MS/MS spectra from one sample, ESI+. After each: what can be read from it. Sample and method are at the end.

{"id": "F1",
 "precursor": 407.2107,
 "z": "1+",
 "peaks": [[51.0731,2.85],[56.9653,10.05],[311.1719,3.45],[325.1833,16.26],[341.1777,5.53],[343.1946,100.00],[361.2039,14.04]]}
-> Neutral losses: CH2O2 to 361.2039, CH2O2 + H2O to 343.1946. Tentative formulas, best first: C19H35O7S+, score 0.13. It comes off at 492 s.

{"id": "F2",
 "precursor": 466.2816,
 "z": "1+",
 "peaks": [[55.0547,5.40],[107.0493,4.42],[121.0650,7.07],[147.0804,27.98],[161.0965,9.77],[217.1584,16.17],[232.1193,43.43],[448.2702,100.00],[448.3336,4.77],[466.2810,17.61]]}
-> Neutral losses: H2O to 448.2702. Fragments with one fitting formula: 121.0650 C8H9O+, 55.0547 C4H7+. It comes off at 562 s.

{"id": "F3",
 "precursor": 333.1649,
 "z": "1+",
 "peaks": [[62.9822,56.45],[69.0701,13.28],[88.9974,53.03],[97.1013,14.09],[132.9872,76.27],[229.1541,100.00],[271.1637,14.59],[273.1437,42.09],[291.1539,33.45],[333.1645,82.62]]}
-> Neutral losses: C2H2O to 291.1539, C2H4O2 to 273.1437. Fragments with one fitting formula: 97.1013 C7H13+, 69.0701 C5H9+. It comes off at 555 s.

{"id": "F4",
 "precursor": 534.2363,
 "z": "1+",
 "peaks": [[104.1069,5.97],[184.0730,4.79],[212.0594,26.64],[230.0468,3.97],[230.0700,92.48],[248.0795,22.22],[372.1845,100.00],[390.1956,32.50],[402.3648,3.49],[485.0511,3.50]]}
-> Neutral losses: C6H10O5 to 372.1845. Fragments with one fitting formula: 104.1069 C5H14NO+. It comes off at 503 s.

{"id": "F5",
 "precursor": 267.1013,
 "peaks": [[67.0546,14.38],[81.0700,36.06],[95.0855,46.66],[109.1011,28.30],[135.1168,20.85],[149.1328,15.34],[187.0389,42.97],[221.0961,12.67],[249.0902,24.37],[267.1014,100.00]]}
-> Ion formula C17H15O3+; adduct and structure open. It comes off at 565 s.
Peak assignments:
67.0546 = C5H7+
81.0700 = C6H9+
187.0389 = C11H7O3+
221.0961 = C16H13O+
249.0902 = C17H13O2+
267.1014 = precursor

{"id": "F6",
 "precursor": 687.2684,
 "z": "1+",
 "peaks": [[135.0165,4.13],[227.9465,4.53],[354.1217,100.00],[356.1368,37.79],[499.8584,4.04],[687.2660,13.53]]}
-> [M+Na]+ of C40H36N6O4; a weak lead is Asperflocin, O=C1NC(Cc2ccccc2)C(=O)N2C1CC1(C34CC5C(=O)NC(Cc6ccccc6)C(=O)N5C3Nc3ccccc34)c3ccccc3NC21 or something close to it. Class: Indoles and derivatives. It comes off at 493 s.
Peak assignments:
135.0165 = C4H4N2NaO2+
354.1217 = C20H17N3NaO2+
356.1368 = C20H19N3NaO2+
687.2660 = precursor
Possible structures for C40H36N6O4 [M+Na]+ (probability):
66% Asperflocin, O=C1NC(Cc2ccccc2)C(=O)N2C1CC1(C34CC5C(=O)NC(Cc6ccccc6)C(=O)N5C3Nc3ccccc34)c3ccccc3NC21
34% not listed

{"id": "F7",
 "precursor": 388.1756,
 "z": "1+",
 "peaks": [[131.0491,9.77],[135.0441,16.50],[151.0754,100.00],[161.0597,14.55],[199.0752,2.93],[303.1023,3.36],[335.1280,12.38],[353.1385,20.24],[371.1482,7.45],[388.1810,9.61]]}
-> Likely formula C21H22O6 ([M+NH4]+, ion C21H26NO6+). Class: Furanoid lignans. It comes off at 506 s.
Peak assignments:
131.0491 = C9H7O+
135.0441 = C8H7O2+
151.0754 = C9H11O2+
161.0597 = C10H9O2+
335.1280 = C21H19O4+
353.1385 = C21H21O5+
371.1482 = C21H23O6+
Possible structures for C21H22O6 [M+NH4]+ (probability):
30% COc1ccc(CC2C(=O)OCC2Cc2ccc3c(c2)OCO3)cc1OC
70% not listed

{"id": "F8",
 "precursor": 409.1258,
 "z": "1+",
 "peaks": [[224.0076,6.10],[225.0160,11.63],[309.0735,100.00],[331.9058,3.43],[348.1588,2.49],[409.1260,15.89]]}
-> [M+Na]+ of C21H22O7; probably CC=C(C)C(=O)OC(COc1c2occc2cc2ccc(=O)oc12)C(C)(C)O or a near isomer. It comes off at 553 s.
Peak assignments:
225.0160 = C11H6NaO4+
309.0735 = C16H14NaO5+
409.1260 = precursor
Possible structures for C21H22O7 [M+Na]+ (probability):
14% CC=C(C)C(=O)OC(COc1c2occc2cc2ccc(=O)oc12)C(C)(C)O
6% CC=C(C)C(=O)OC(C)(C)C(O)COc1c2occc2cc2ccc(=O)oc12
80% not listed

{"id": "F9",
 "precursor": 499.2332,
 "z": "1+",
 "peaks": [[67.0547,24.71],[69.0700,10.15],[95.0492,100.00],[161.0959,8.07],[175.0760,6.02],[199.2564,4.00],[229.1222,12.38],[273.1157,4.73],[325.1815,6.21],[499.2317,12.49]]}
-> Likely Dihydrotrichotetronine, CC=CC=CC(O)=C1C(=O)C2(C)C(=O)C(C)(O)C1C(C1(C)OC(=O)C(C)=C1O)C2C(=O)CCC=CC (C28H34O8, [M+H]+). It comes off at 527 s.
Peak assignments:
67.0547 = C5H7+
69.0700 = C5H9+
95.0492 = C6H7O+
161.0959 = C11H13O+
175.0760 = C11H11O2+
229.1222 = C15H17O2+
499.2317 = precursor
Possible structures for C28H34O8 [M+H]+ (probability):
71% Dihydrotrichotetronine, CC=CC=CC(O)=C1C(=O)C2(C)C(=O)C(C)(O)C1C(C1(C)OC(=O)C(C)=C1O)C2C(=O)CCC=CC
29% not listed

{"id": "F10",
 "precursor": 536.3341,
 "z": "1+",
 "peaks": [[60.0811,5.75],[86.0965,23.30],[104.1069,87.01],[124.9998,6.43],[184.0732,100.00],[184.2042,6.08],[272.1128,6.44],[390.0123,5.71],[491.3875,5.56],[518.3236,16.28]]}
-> Tentatively the lipid LPC 18:2;O (C26H50NO8P, [M+H]+). It comes off at 470 s.
Peak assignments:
60.0811 = C3H10N+
86.0965 = C5H12N+
104.1069 = C5H14NO+
124.9998 = C2H6O4P+
184.0732 = C5H15NO4P+
518.3236 = C26H49NO7P+

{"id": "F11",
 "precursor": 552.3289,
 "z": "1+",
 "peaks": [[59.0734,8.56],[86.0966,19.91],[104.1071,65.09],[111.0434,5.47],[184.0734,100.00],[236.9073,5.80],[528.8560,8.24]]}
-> Tentatively the lipid LPC 18:2;O2 (C26H50NO9P, [M+H]+). It comes off at 509 s.
Peak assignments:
86.0966 = C5H12N+
104.1071 = C5H14NO+
111.0434 = C6H7O2+
184.0734 = C5H15NO4P+

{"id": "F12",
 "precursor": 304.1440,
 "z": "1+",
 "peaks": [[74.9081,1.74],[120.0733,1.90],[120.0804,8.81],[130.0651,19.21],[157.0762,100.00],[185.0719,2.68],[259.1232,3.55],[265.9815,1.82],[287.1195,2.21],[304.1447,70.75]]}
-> Likely formula C19H17N3O ([M+H]+, ion C19H18N3O+). It comes off at 495 s.
Peak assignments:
120.0804 = C8H10N+
130.0651 = C9H8N+
157.0762 = C10H9N2+
304.1447 = precursor

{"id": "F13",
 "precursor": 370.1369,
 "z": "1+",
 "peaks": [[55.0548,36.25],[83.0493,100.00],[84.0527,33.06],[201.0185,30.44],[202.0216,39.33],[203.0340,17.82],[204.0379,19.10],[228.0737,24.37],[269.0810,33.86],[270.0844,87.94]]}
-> Ion formula probably C21H21O6+. The selected precursor is its M+1 isotope peak. It comes off at 476 s.

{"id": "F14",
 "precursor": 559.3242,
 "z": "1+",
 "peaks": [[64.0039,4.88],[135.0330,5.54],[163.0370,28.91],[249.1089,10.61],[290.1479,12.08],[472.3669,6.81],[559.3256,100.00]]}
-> Ion formula probably C30H48NaO8+. It comes off at 536 s.
Peak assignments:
163.0370 = C7H8NaO3+
249.1089 = C12H18NaO4+
290.1479 = C15H23NaO4+•
559.3256 = precursor

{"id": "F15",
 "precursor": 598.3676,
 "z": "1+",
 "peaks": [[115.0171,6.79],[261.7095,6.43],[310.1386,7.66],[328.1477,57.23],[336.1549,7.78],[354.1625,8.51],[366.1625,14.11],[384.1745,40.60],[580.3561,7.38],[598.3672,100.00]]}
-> Neutral losses: H2O to 580.3561. Tentative formulas, best first: C28H53N3NaO9+, score 0.62. If right, neutral C28H53N3O9, [M+Na]+. Under C28H53N3NaO9+: main product ions: 580.3561 C28H51N3NaO8+, 384.1745 C15H27N3NaO7+, 366.1625 C15H25N3NaO6+, 354.1625 C14H25N3NaO6+, 328.1477 C12H23N3NaO6+. It comes off at 548 s.

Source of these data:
Instrument: Q Exactive
Preparation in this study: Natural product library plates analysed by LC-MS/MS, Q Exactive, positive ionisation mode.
Material: natural product library plate
Method: Q Exactive, positive mode
Title: NIH NPAC ACONN Natural Products - Q-Exactive - Positive
